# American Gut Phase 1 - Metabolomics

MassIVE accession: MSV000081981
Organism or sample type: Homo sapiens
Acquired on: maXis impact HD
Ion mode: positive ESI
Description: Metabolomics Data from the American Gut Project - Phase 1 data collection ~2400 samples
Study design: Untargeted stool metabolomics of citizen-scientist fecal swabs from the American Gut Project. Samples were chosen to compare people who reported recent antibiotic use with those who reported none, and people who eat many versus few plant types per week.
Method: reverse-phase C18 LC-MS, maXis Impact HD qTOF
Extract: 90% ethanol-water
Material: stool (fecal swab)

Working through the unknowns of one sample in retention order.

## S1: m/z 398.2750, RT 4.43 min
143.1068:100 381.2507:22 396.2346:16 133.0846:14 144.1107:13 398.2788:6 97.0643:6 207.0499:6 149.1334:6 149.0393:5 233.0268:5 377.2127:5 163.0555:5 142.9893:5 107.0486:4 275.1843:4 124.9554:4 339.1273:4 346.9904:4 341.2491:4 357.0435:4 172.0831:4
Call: Ion formula probably C18H40NO8+. A better scan would help confirm this.
Fragment ions: 398.2788 precursor; 207.0499 C7H11O7+; 143.1068 C8H15O2+; 107.0486 C7H7O+; 97.0643 C6H9O+

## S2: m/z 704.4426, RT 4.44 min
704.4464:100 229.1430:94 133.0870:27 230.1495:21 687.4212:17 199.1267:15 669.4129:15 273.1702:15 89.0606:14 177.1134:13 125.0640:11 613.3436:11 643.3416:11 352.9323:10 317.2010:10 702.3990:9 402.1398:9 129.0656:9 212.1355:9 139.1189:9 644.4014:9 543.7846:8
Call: Ion formula probably C32H66NO15+. The call may need more than this one scan.
Fragment ions: 704.4464 precursor; 273.1702 C14H25O5+; 229.1430 C12H21O4+

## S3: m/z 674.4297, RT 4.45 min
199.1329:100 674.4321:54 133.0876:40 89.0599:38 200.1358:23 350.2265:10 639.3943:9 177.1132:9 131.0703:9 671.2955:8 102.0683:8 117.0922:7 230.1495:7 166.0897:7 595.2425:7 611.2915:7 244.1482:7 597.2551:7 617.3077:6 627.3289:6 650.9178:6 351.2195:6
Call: Ion formula probably C31H64NO14+. A better scan would help confirm this.
Fragment ions: 674.4321 precursor; 639.3943 C31H59O13+ (loss of H2O + NH3); 199.1329 C11H19O3+; 131.0703 C6H11O3+; 89.0599 C4H9O2+

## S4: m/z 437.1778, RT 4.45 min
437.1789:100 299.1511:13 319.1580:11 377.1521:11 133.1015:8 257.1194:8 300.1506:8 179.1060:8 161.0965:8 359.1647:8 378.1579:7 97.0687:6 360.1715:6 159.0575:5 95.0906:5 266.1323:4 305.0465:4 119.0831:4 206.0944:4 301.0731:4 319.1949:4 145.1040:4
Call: Composition C20H30NaO9+; not identified further. A better scan would help confirm this.

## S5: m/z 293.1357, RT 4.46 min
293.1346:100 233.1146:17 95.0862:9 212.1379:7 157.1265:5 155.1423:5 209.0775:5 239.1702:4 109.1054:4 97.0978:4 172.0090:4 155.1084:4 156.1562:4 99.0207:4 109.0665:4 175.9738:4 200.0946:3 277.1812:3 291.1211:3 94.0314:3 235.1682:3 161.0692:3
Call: Composition C14H22NaO5+; not identified further.

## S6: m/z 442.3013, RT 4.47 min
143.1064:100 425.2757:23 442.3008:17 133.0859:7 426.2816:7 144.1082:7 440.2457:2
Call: Likely CCCCCC(=O)OCCOCCOCCOCCOCCOCCOCCO (C20H40O9, [M+NH4]+). Likely class: Fatty Acyls.
Structure candidates for C20H40O9 [M+NH4]+, most likely first: CCCCCC(=O)OCCOCCOCCOCCOCCOCCOCCO (0.73); none of these (0.27)
Fragment ions: 442.3008 precursor; 425.2757 C20H41O9+ (loss of NH3); 143.1064 C8H15O2+ from *CCOC(=O)CCCCC

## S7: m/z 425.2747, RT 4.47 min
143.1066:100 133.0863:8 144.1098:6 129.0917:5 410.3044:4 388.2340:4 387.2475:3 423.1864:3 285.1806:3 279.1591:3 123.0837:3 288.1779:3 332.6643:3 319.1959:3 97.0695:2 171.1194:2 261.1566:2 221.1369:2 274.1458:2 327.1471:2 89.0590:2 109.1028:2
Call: Ion formula probably C20H41O9+.
Fragment ions: 143.1066 C8H15O2+; 129.0917 C7H13O2+

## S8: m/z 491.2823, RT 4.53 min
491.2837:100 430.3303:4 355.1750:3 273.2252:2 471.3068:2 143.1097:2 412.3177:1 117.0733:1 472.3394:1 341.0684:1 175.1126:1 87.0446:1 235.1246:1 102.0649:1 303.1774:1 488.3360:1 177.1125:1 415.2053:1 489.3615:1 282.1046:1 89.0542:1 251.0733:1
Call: Composition C22H44NaO10+; not identified further. This ion alone may not settle the call.

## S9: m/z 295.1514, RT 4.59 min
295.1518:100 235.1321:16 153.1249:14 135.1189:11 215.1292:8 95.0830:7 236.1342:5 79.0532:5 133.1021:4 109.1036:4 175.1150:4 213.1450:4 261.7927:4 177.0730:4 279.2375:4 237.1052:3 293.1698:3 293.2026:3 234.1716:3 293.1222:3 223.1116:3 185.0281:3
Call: Ion C14H24NaO5+, likely [M+Na]+ of C14H24O5; structure open.

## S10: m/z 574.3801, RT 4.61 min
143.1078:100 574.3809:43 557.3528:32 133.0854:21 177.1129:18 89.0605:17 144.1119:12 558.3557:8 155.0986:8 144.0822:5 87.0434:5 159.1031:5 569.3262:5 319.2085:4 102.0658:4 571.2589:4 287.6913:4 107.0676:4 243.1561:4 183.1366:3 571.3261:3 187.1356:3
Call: Ion formula probably C26H56NO12+. A better scan would help confirm this.

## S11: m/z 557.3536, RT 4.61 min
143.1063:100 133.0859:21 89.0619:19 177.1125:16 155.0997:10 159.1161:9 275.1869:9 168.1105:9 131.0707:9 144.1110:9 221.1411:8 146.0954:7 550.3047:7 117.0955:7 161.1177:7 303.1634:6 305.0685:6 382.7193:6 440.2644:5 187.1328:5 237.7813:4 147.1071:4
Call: Ion C26H53O12+, likely [M+H]+ of C26H52O12; structure open.
Fragment ions: 187.1328 C10H19O3+; 161.1177 C8H17O3+; 159.1161 C12H15+; 143.1063 C8H15O2+; 131.0707 C6H11O3+

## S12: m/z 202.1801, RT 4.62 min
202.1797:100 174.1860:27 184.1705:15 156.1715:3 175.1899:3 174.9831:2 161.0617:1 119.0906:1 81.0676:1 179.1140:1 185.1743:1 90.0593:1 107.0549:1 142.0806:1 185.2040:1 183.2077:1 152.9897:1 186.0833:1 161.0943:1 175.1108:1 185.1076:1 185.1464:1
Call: Composition C11H24NO2+; not identified further. A better scan would help confirm this.

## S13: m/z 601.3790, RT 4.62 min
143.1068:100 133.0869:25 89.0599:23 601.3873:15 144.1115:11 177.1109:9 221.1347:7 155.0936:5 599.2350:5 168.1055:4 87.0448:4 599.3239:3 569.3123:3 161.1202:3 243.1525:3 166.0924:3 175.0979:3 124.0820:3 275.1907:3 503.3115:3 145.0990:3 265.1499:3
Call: Ion formula probably C28H57O13+. A better scan would help confirm this.
Fragment ions: 143.1068 C8H15O2+; 89.0599 C4H9O2+

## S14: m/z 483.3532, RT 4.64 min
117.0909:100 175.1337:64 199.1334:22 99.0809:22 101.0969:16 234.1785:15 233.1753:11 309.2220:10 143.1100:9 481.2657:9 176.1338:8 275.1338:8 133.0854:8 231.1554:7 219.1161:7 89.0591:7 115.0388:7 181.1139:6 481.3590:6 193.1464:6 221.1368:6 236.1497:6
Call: Likely PPG (8), CC(O)COC(C)COC(C)COC(C)COC(C)COC(C)COC(C)COC(C)CO (C24H50O9, [M+H]+). Likely class: Organooxygen compounds.
Structure candidates for C24H50O9 [M+H]+, most likely first: PPG (8), CC(O)COC(C)COC(C)COC(C)COC(C)COC(C)COC(C)COC(C)CO (0.85); CC(O)COC(C)COC(C)COC(C)COCC(C)OCC(C)OCC(C)OCC(C)O (0.05); none of these (0.10)
Fragment ions: 233.1753 C12H25O4+; 221.1368 C10H21O5+; 199.1334 C11H19O3+; 117.0909 C6H13O2+; 115.0388 C5H7O3+; 99.0809 C6H11O+; 89.0591 C4H9O2+ from *COC(C)CO

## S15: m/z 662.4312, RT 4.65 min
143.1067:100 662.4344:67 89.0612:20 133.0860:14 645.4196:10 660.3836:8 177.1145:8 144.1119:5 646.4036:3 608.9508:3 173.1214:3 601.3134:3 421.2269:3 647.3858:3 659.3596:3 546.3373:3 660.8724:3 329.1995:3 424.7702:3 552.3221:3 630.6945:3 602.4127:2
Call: Ion formula probably C30H64NO14+. A better scan would help confirm this.
Fragment ions: 662.4344 precursor; 143.1067 C8H15O2+
